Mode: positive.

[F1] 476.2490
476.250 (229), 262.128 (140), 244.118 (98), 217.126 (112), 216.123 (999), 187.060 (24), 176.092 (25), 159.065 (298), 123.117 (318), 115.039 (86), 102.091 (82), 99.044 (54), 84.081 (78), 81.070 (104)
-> Tentative formulas, best first: C22H38NO10+ 0.38. Low-mass fragments fit 123.117 C9H15+, 115.039 C5H7O3+, 84.081 C5H10N+, 81.070 C6H9+. RT 1.9 min.

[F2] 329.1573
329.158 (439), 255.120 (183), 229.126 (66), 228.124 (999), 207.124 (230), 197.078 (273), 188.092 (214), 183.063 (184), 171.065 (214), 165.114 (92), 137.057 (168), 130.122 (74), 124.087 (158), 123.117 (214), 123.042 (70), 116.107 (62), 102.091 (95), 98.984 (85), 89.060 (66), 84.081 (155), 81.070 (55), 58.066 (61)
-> Low-mass fragments fit 123.117 C9H15+, 89.060 C4H9O2+, 84.081 C5H10N+, 81.070 C6H9+, 58.066 C3H8N+. RT 1.9 min.

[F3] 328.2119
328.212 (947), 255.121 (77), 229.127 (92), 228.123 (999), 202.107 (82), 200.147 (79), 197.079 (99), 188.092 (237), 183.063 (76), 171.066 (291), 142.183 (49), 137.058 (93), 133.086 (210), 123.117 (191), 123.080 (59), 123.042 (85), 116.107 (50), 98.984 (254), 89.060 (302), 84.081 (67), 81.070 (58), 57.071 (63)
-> Tentative formulas, best first: C17H30NO5+ 0.29. Low-mass fragments fit 123.117 C9H15+, 89.060 C4H9O2+, 84.081 C5H10N+, 81.070 C6H9+, 57.071 C4H9+. RT 1.9 min.

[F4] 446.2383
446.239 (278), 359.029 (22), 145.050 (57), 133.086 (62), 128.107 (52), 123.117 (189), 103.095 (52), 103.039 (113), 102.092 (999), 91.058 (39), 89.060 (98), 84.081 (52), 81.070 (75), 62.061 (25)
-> Tentative formulas, best first: C21H36NO9+ 0.40. Low-mass fragments fit 123.117 C9H15+, 103.039 C4H7O3+, 89.060 C4H9O2+, 84.081 C5H10N+, 81.070 C6H9+. RT 1.9 min.

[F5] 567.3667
567.363 (127, C30H51N2O8+ precursor), 485.287 (107), 445.197 (67), 391.980 (76), 391.927 (67), 202.108 (999, C9H16NO4+), 145.049 (72, C6H9O4+), 123.118 (208, C9H15+), 93.098 (65), 84.081 (137, C5H10N+), 71.892 (59), 57.014 (53)
-> C30H51N2O8+; most likely C30H50N2O8 as [M+H]+. No structure assigned. Estimated probability 0.84. RT 1.9 min.

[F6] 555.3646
555.365 (514, C29H51N2O8+ precursor), 485.932 (63), 423.323 (111, C24H43N2O4+), 341.243 (97, C18H33N2O4+), 299.204 (90), 298.201 (697, C16H28NO4+), 216.124 (408, C10H18NO4+), 166.159 (282, C11H20N+), 159.066 (113, C7H11O4+), 140.144 (503, C9H18N+), 123.117 (531, C9H15+), 90.977 (53), 84.081 (999, C5H10N+), 81.070 (55, C6H9+), 58.066 (699, C3H8N+)
-> C29H51N2O8+; most likely C29H50N2O8 as [M+H]+. No structure assigned. Estimated probability 0.89. RT 1.9 min.

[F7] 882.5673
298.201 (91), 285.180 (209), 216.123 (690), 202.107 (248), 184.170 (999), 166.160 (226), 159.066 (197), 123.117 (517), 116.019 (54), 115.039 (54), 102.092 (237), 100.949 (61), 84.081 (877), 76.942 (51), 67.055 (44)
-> Low-mass fragments fit 166.160 C11H20N+, 123.117 C9H15+, 115.039 C5H7O3+, 84.081 C5H10N+. RT 2.0 min.

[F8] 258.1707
258.169 (173, C13H24NO4+ precursor), 241.144 (29), 216.952 (20), 202.108 (39), 193.138 (29), 124.121 (155), 123.117 (999, C9H15+), 102.091 (152), 101.023 (27), 95.086 (41, C7H11+), 84.081 (24), 81.070 (305, C6H9+), 67.055 (33), 58.066 (31), 57.070 (41, C4H9+)
-> C13H24NO4+; most likely C13H20O4 as [M+NH4]+. No structure assigned. Estimated probability 0.81. RT 2.0 min.

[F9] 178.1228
178.123 (999, C11H16NO+ precursor), 172.953 (14), 161.060 (14), 155.975 (29), 149.024 (13), 149.012 (16), 147.044 (20), 146.961 (25), 135.945 (22), 128.951 (53), 120.053 (40), 119.049 (443, C8H7O+ loss of C3H9N), 118.086 (17), 105.034 (100, C7H5O+ benzoyl), 91.054 (103, C7H7+ loss of C4H9NO), 88.022 (15), 73.029 (50), 59.073 (16), 58.066 (191, C3H8N+ dimethyliminium), 55.935 (16)
-> Likely trimethyl(phenacyl)azanium, C[N+](C)(C)CC(=O)c1ccccc1 (C11H16NO, [M]+). Estimated probability 0.77. RT 2.0 min.
Candidates for C11H16NO [M]+, with the chance of each: trimethyl(phenacyl)azanium, C[N+](C)(C)CC(=O)c1ccccc1 (77%); other (23%)

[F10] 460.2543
460.254 (511, C22H38NO9+ precursor), 398.433 (36), 247.137 (136), 246.133 (999, C11H20NO5+), 217.127 (53), 216.123 (630, C10H18NO4+), 189.076 (167, C8H13O5+), 159.066 (132, C7H11O4+), 145.050 (50, C6H9O4+), 133.086 (58, C6H13O3+), 123.117 (456, C9H15+), 115.039 (42, C5H7O3+), 113.045 (37), 111.052 (34), 108.844 (34), 102.091 (181, C5H12NO+), 101.024 (47, C4H5O3+), 99.044 (76, C5H7O2+), 89.060 (36), 84.081 (157, C5H10N+), 81.070 (172, C6H9+), 64.978 (33)
-> C22H38NO9+; most likely C22H37NO9 as [M+H]+. No structure assigned. Estimated probability 0.85. RT 2.0 min.
Candidates for C22H37NO9 [M+H]+, with the chance of each: COC(=O)CCC(=O)OC1CC(C)(C)N(CCOC(=O)CCC(=O)OCCO)C(C)(C)C1 (in silico) (20%); other (80%)

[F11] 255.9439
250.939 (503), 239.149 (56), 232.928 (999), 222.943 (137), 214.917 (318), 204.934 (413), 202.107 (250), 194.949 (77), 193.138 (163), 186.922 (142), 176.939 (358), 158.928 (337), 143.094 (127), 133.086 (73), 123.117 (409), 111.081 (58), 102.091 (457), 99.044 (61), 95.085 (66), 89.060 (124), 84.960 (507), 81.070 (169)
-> Likely inorganic or metal-containing ion. This scan alone may not settle the call. Estimated probability 0.78. RT 2.0 min.

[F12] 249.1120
249.112 (999, C14H17O4+ precursor), 226.955 (130), 226.047 (50), 225.150 (41), 208.944 (45), 204.078 (41, C12H12O3+•), 203.031 (52), 189.091 (45, C12H13O2+ loss of C2H4O2), 187.076 (196, C12H11O2+ loss of C2H6O2), 171.080 (49, C12H11O+ loss of C2H6O3), 161.097 (334, C11H13O+ loss of C3H4O3), 161.012 (41), 159.081 (187, C11H11O+ loss of C3H6O3), 134.033 (46), 131.085 (77, C10H11+), 129.070 (42, C10H9+), 125.091 (51), 124.088 (67), 123.117 (67), 119.086 (35, C9H11+), 102.091 (39), 84.960 (54)
-> C14H17O4+; most likely C14H16O4 as [M+H]+. No structure assigned. Estimated probability 0.72. RT 2.0 min.
Candidates for C14H16O4 [M+H]+, with the chance of each: COC(=O)C1(C)CCc2cc(OC)ccc2C1=O (35%); COC(=O)C1(C)CCc2ccc(OC)cc2C1=O (8%); CC(=O)C=CC1C2CCC(=O)C3OC(=O)C1(C)C32 (4%); other (53%)

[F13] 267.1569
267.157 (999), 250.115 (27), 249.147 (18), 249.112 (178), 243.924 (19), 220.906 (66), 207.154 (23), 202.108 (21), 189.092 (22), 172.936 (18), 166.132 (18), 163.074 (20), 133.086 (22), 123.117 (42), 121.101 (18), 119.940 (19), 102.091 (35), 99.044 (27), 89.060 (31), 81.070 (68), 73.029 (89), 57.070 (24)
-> Tentative composition C13H24NaO4+. This scan alone may not settle the call. RT 2.0 min.

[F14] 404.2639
404.265 (348, C20H38NO7+ precursor), 402.148 (36), 317.880 (51), 250.943 (37), 232.929 (56), 175.060 (35), 155.814 (30), 131.126 (34), 130.123 (999, C7H16NO+), 123.117 (253, C9H15+), 90.091 (152, C4H12NO+), 84.081 (37), 81.070 (43, C6H9+), 78.061 (25), 66.986 (25), 57.070 (23)
-> Tentative composition C20H38NO7+. Estimated probability 0.61. RT 2.0 min.

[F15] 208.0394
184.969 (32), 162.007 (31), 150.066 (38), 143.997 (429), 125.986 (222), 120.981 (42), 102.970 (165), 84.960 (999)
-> Probably not a sample metabolite as such: calcium adduct ion, CaC7H10N3O2+. Estimated probability 0.80. RT 2.0 min.

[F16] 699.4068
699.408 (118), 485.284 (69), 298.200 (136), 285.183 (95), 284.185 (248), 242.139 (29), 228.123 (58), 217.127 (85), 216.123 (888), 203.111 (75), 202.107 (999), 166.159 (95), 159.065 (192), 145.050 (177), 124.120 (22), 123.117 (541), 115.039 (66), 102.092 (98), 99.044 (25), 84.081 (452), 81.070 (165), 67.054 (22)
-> Low-mass fragments fit 166.159 C11H20N+, 123.117 C9H15+, 115.039 C5H7O3+, 84.081 C5H10N+, 81.070 C6H9+. RT 2.0 min.

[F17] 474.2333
474.234 (388, C22H36NO10+ precursor), 261.115 (95), 260.113 (770, C11H18NO6+), 242.139 (37), 220.082 (34), 217.126 (91), 216.123 (999, C10H18NO4+), 203.055 (216, C8H11O6+), 159.065 (267, C7H11O4+), 124.120 (51), 123.117 (533, C9H15+), 115.039 (115, C5H7O3+), 102.091 (150, C5H12NO+), 99.044 (110, C5H7O2+), 84.081 (118, C5H10N+), 81.070 (178, C6H9+)
-> Tentative composition C22H36NO10+. Estimated probability 0.70. RT 2.0 min.

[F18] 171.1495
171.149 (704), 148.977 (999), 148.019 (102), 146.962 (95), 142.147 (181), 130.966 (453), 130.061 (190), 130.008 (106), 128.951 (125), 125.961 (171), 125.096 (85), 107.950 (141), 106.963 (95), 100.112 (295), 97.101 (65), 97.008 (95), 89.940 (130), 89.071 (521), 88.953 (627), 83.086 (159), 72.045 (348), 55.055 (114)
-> C9H19N2O+; most likely C9H18N2O as [M+H]+. No structure assigned. Some main peaks are unassigned, so the spectrum may be mixed. RT 2.0 min.

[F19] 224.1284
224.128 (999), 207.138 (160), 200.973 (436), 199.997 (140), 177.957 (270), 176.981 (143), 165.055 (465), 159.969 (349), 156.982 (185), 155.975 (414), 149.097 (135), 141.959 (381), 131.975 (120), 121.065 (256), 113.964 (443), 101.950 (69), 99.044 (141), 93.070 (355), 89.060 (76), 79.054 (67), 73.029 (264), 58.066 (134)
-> Ion formula C12H18NO3+; adduct and structure open. This scan alone may not settle the call. Some main peaks are unassigned, so the spectrum may be mixed. RT 2.1 min.

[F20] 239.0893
239.089 (999, C10H16NaO5+ precursor), 221.117 (7), 195.123 (32), 164.079 (10), 163.076 (171, C10H11O2+ loss of H5NaO3), 149.060 (20, C9H9O2+ loss of CH7NaO3), 140.047 (5), 133.086 (53, C6H13O3+), 117.091 (11, C6H13O2+), 112.038 (5), 106.037 (9), 105.034 (219, C7H5O+), 95.085 (8), 95.049 (8), 90.977 (9), 89.060 (115, C4H9O2+), 87.044 (54, C4H7O2+), 84.960 (6), 76.988 (5), 73.029 (25, C3H5O2+), 59.050 (123, C3H7O+), 57.034 (7)
-> Tentatively Lactone G (AA-DEG), O=C1CCCCC(=O)OCCOCCO1 (C10H16O5, [M+Na]+). Another ion of the same compound would help confirm this. Estimated probability 0.58. RT 2.1 min.

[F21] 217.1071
217.107 (791, C10H17O5+ precursor), 199.096 (100, C10H15O4+ loss of H2O), 174.084 (93), 173.081 (999, C8H13O4+ loss of C2H4O), 156.074 (102), 155.070 (982, C8H11O3+ loss of C2H6O2), 129.055 (202, C6H9O3+ loss of C4H8O2), 127.075 (51, C7H11O2+ loss of C3H6O3), 112.047 (37), 111.044 (661, C6H7O2+), 105.034 (40), 101.060 (150, C5H9O2+), 89.060 (162, C4H9O2+), 85.065 (37), 83.086 (32), 83.049 (137, C5H7O+), 55.055 (78, C4H7+)
-> Tentatively Lactone G (AA-DEG), O=C1CCCCC(=O)OCCOCCO1 (C10H16O5, [M+H]+). Estimated probability 0.63. RT 2.1 min.
Candidates for C10H16O5 [M+H]+, with the chance of each: Lactone G (AA-DEG), O=C1CCCCC(=O)OCCOCCO1 (63%); other (37%)

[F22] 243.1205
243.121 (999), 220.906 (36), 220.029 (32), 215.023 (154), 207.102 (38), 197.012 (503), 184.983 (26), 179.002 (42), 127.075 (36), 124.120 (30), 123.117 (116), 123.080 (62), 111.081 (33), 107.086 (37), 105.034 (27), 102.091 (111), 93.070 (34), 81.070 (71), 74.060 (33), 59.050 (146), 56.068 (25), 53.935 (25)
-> Low-mass fragments fit 107.086 C8H11+, 93.070 C7H9+, 81.070 C6H9+, 74.060 C3H8NO+, 59.050 C3H7O+. RT 2.1 min.

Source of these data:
Acquired on: Q Exactive
Run type: blank
Method: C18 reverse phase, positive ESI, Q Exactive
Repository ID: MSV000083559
